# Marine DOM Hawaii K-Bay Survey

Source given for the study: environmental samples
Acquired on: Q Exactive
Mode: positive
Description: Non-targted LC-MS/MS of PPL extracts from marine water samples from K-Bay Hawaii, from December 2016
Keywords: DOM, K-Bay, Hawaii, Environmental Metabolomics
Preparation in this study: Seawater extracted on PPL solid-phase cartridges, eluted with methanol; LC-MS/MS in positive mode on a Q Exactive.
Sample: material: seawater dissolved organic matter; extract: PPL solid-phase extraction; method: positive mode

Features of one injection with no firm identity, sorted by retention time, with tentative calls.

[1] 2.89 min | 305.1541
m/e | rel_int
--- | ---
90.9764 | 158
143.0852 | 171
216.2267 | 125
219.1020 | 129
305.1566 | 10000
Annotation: Ion formula C12H26NaO7+; adduct and structure open. This ion alone may not settle the call.

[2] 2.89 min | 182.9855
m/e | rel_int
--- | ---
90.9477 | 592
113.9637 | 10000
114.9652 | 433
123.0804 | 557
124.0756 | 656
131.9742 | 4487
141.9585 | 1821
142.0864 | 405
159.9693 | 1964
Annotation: Likely inorganic or metal-containing ion.

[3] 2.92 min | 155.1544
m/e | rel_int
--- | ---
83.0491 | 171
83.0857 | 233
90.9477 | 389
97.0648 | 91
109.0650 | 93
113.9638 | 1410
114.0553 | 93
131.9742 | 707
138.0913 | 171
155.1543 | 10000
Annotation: Unassigned.

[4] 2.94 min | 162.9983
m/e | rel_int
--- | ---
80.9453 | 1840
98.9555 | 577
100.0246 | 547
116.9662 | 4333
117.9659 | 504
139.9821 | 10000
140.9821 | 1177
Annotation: Likely inorganic or metal-containing ion.

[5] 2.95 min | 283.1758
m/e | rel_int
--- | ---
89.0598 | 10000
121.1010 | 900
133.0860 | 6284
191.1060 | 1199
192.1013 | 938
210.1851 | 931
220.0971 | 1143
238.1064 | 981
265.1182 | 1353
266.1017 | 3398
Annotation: [M+H]+ of C12H26O7; best candidate, uncertain: Hexaethylene glycol, OCCOCCOCCOCCOCCOCCO. A better scan would help confirm this.
Structure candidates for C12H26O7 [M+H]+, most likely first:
  0.53 Hexaethylene glycol, OCCOCCOCCOCCOCCOCCO
  0.03 COCC(O)COCCOCCOCC(O)COC
  0.44 not listed
Assigned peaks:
  89.0598 C4H9O2+ (C8H18O5 lost)
  121.1010 C9H13+ (C3H14O7 lost)
  133.0860 C6H13O3+ (C6H14O4 lost)

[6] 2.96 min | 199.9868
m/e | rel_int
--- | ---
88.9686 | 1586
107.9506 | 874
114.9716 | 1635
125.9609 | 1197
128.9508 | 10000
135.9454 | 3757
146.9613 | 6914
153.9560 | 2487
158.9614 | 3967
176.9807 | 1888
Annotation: Likely inorganic or metal-containing ion.

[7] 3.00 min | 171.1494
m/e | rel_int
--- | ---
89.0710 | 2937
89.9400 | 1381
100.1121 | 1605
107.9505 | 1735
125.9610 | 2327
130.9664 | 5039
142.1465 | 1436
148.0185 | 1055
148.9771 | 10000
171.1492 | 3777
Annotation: Ion C9H19N2O+, likely [M+H]+ of C9H18N2O; structure open. Much of the strong signal is not assigned to this ion.

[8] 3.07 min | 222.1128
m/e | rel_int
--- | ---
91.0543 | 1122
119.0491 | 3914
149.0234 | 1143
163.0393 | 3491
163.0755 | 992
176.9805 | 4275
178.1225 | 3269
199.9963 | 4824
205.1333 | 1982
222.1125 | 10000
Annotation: Best ion formula, uncertain: C12H16NO3+.
Assigned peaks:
  91.0543 C7H7+ (C5H9NO3 lost)
  119.0491 C8H7O+ (C4H9NO2 lost)
  149.0234 C8H5O3+ (C4H11N lost)
  163.0393 C9H7O3+ (C3H9N lost)
  163.0755 C10H11O2+ (C2H5NO lost)
  178.1225 C11H16NO+ (CO2 lost)
  222.1125 C12H16NO3+ (precursor)

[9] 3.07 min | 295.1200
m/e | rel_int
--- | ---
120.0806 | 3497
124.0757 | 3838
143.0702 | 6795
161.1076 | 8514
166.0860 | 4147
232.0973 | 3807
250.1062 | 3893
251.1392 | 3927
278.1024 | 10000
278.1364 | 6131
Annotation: No confident match or formula.

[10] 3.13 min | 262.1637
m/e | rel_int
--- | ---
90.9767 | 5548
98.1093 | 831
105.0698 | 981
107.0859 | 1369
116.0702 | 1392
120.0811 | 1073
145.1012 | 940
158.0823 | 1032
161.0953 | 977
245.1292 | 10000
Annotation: Best ion formula, uncertain: C12H24NO5+. This ion alone may not settle the call.

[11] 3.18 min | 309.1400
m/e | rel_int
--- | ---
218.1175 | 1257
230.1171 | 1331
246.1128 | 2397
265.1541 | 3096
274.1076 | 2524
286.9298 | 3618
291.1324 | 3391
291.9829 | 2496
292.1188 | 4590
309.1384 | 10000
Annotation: Unassigned.

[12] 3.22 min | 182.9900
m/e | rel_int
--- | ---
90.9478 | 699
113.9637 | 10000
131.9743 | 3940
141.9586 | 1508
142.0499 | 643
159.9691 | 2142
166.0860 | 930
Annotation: Likely inorganic or metal-containing ion. A better scan would help confirm this.

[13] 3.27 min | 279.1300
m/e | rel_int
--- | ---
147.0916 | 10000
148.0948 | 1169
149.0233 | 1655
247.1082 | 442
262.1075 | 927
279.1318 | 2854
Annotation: Ranked ion formulas (unconfirmed): C9H19N4O6+, score 0.67. Top candidate: [M+H]+ of C9H18N4O6.

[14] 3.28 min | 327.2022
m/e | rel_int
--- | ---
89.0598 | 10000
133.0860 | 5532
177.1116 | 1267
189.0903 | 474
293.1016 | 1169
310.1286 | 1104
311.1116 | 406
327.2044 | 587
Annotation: [M+H]+ of C14H30O8; a weak lead is heptaethylene glycol, OCCOCCOCCOCCOCCOCCOCCO or something close to it.
Structure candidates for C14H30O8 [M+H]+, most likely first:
  0.13 heptaethylene glycol, OCCOCCOCCOCCOCCOCCOCCO
  0.87 not listed
Assigned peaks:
  89.0598 C4H9O2+
  133.0860 C6H13O3+ (C8H18O5 lost)
  177.1116 C8H17O4+ (C6H14O4 lost)
  327.2044 C14H31O8+ (precursor)

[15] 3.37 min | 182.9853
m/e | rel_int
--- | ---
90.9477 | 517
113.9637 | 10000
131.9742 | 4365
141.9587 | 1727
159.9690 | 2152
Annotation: Likely inorganic or metal-containing ion. A better scan would help confirm this.

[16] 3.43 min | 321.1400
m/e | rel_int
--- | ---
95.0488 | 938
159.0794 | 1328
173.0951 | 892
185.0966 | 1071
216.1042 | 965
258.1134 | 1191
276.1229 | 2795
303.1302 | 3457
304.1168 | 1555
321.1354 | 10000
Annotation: Ranked ion formulas (unconfirmed): C14H22N2NaO5+, score 0.09. Neutral losses: H2O to 303.1302.

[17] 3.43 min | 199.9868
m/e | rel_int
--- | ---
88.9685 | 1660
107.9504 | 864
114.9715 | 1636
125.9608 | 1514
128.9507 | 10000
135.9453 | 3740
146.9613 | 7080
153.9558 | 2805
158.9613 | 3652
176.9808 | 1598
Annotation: Likely inorganic or metal-containing ion.

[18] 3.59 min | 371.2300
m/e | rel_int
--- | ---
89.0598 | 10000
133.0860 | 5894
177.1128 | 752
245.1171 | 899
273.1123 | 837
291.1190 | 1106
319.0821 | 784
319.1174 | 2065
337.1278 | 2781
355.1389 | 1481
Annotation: Best ion formula, uncertain: C16H35O9+. This ion alone may not settle the call.
Assigned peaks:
  89.0598 C4H9O2+
  133.0860 C6H13O3+
  177.1128 C8H17O4+ (C8H18O5 lost)

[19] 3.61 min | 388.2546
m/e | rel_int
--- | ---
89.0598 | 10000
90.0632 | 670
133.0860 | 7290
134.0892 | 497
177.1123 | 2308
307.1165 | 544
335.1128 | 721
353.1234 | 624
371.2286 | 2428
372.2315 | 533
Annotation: Likely Octaethylene glycol, OCCOCCOCCOCCOCCOCCOCCOCCO (C16H34O9, [M+NH4]+). Class: Organooxygen compounds.
Structure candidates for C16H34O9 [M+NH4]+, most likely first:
  0.88 Octaethylene glycol, OCCOCCOCCOCCOCCOCCOCCOCCO
  0.12 not listed
Assigned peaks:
  89.0598 C4H9O2+
  133.0860 C6H13O3+
  177.1123 C8H17O4+
  371.2286 C16H35O9+ (NH3 lost)

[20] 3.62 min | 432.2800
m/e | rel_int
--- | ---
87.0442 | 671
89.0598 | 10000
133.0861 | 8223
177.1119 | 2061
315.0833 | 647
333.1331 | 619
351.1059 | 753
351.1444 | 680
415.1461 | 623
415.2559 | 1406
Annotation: Likely Nonaethylene glycol, OCCOCCOCCOCCOCCOCCOCCOCCOCCO (C18H38O10, [M+NH4]+). Class: Organooxygen compounds.
Structure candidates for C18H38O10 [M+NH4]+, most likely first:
  0.84 Nonaethylene glycol, OCCOCCOCCOCCOCCOCCOCCOCCOCCO
  0.16 not listed
Assigned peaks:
  87.0442 C4H7O2+
  89.0598 C4H9O2+
  133.0861 C6H13O3+
  177.1119 C8H17O4+
  415.2559 C18H39O10+ (NH3 lost)

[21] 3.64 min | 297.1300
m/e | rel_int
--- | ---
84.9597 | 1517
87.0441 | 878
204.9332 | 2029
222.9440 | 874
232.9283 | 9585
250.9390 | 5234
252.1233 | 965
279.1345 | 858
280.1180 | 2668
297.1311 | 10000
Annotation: Not annotated.

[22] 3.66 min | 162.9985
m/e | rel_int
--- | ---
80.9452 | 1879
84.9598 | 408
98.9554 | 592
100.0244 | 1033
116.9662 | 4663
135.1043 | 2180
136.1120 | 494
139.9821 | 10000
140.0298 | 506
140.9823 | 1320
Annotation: Likely inorganic or metal-containing ion.

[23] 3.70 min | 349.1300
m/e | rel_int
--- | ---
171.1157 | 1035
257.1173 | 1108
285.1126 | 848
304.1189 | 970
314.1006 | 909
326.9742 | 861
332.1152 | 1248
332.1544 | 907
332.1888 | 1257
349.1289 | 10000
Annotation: Best ion formula, uncertain: C18H21O7+. A better scan would help confirm this.

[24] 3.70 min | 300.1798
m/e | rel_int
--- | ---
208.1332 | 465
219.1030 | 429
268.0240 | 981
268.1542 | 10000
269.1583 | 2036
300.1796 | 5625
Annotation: Ion formula C15H26NO5+; adduct and structure open. A better scan would help confirm this.
Assigned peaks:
  208.1332 C12H18NO2+ (C3H8O3 lost)
  219.1030 C13H15O3+ (C2H11NO2 lost)
  268.1542 C14H22NO4+ (CH4O lost)
  300.1796 C15H26NO5+ (precursor)

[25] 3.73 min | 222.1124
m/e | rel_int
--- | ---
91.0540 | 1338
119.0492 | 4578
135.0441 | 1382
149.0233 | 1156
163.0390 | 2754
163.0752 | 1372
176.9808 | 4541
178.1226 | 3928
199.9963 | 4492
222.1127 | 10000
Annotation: Best ion formula, uncertain: C12H16NO3+.
Assigned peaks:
  91.0540 C7H7+ (C5H9NO3 lost)
  119.0492 C8H7O+ (C4H9NO2 lost)
  135.0441 C8H7O2+ (C4H9NO lost)
  149.0233 C8H5O3+ (C4H11N lost)
  163.0390 C9H7O3+ (C3H9N lost)
  163.0752 C10H11O2+ (C2H5NO lost)
  178.1226 C11H16NO+ (CO2 lost)
  222.1127 C12H16NO3+ (precursor)

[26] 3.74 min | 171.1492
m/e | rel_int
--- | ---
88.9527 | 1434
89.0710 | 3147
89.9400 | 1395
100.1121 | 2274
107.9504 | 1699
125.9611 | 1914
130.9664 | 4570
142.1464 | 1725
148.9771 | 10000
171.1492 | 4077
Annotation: Ion C9H19N2O+, likely [M+H]+ of C9H18N2O; structure open. Much of the strong signal is not assigned to this ion.

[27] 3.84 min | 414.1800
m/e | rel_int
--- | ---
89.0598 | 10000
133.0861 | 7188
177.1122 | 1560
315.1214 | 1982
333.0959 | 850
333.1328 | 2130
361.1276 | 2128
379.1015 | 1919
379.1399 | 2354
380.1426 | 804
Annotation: Likely metal adduct ion. A better scan would help confirm this.

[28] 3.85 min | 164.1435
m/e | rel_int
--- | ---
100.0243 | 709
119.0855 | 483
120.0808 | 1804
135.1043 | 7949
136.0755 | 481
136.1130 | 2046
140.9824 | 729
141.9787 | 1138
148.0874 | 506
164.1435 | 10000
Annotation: Best ion formula, uncertain: C11H18N+. This spectrum alone may not be enough to confirm it.
Structure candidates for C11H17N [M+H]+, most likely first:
  0.35 N,N-diethyl-3-methylaniline, CCN(CC)c1cccc(C)c1
  0.03 N,N-diethyl-4-methylaniline, CCN(CC)c1ccc(C)cc1
  0.62 not listed
Assigned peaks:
  119.0855 C9H11+ (C2H7N lost)
  120.0808 C8H10N+ (C3H8 lost)
  136.1130 C9H14N+ (C2H4 lost)
  164.1435 C11H18N+ (precursor)

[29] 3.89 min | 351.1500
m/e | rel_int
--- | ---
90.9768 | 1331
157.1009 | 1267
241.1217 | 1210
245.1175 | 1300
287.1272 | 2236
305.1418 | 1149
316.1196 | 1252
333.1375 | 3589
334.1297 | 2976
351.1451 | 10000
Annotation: Unknown.

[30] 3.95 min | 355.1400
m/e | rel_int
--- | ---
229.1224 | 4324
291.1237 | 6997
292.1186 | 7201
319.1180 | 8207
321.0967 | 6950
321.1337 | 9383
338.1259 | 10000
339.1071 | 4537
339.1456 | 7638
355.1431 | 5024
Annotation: Likely metal adduct ion.

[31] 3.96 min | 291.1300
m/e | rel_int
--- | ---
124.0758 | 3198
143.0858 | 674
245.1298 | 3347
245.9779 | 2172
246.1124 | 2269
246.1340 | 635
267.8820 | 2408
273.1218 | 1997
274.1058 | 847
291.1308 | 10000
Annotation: Unassigned.

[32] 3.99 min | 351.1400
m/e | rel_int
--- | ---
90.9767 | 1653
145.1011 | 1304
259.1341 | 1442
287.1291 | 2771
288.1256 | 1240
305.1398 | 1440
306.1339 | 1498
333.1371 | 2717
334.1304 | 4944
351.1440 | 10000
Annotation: Unassigned.

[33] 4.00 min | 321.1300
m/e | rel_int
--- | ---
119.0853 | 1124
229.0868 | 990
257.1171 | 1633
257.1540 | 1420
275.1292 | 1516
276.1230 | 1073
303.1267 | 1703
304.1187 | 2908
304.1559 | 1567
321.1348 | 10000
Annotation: Unknown.

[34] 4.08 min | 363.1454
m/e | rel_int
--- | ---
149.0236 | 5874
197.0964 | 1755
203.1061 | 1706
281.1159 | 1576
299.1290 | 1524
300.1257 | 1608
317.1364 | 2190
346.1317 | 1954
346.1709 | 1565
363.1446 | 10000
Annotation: Best ion formula, uncertain: C19H23O7+. A better scan would help confirm this.
Structure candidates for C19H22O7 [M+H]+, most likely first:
  0.11 Nagilactone C, CC(C)c1oc(=O)cc2c1C(O)C1OC(=O)C3(C)C(O)C4OC4C2(C)C13
  0.05 Diosbulbin C, CC12CC(c3ccoc3)OC13CC(OC3=O)C1C(C(=O)O)CC(O)CC12
  0.04 CC(C)c1oc(=O)cc2c1C(O)C1OC(=O)C3(C)CC(=O)C(O)C2(C)C13
  0.03 CC(CO)C1OC(=O)C=C2C3(C)CC4OC4C4(C)C(=O)OC(C34)C3OC213
  0.77 not listed
Assigned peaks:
  149.0236 C8H5O3+
  197.0964 C14H13O+ (C5H10O6 lost)
  203.1061 C13H15O2+ (C6H8O5 lost)
  281.1159 C18H17O3+ (CH6O4 lost)
  299.1290 C18H19O4+ (CH2O2 + H2O lost)
  317.1364 C18H21O5+ (CH2O2 lost)
  363.1446 C19H23O7+ (precursor)
